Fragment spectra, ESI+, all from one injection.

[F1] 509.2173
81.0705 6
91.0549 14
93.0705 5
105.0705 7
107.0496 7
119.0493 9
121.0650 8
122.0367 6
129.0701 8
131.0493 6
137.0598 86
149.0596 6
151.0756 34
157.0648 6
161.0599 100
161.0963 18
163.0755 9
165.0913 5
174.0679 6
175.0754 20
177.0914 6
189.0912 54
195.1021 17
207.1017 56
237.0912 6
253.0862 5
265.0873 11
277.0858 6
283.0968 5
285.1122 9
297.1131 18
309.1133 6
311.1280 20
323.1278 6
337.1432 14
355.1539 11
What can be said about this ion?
C29H33O8+; most likely C29H32O8 as [M+H]+. No structure assigned. (p = 0.82). Collision energy 27.5.

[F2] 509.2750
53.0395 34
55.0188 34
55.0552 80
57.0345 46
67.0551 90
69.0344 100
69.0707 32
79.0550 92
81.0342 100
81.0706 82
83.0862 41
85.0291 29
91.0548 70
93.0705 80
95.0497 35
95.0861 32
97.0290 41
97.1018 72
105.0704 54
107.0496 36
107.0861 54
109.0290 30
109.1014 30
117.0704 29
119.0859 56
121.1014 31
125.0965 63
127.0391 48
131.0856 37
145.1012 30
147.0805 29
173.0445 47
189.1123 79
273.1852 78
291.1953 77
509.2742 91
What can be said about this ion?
Ion formula probably C27H41O9+. (p = 0.78). Collision energy 27.5.

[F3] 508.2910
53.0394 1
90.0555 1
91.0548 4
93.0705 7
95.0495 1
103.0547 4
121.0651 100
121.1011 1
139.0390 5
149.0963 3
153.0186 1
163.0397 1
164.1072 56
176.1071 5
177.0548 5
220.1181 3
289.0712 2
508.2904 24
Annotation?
Low-mass fragments fit 164.1072 C10H14NO+, 139.0390 C7H7O3+, 121.0651 C8H9O+, 93.0705 C7H9+. Candidate ion formulas, none certain: C27H42NO8+ 0.89. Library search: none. Collision energy 27.5.

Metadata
Species named by the depositors: Calliandra haematocephala
Mass spectrometer: Q Exactive
Dataset: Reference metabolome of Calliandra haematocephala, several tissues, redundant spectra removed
